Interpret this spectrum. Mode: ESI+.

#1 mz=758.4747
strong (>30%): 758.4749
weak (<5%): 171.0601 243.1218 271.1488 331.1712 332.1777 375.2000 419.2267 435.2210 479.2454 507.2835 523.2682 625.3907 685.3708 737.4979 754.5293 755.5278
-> Ion formula probably C32H72NO18+. Another ion of the same compound would help confirm this. Eluted at 14.0 min.

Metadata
Organism or sample type: Citrus sinensis
Acquired on: maXis 4G
Sample metadata: extract: ethanol (100%); material: leaf
Data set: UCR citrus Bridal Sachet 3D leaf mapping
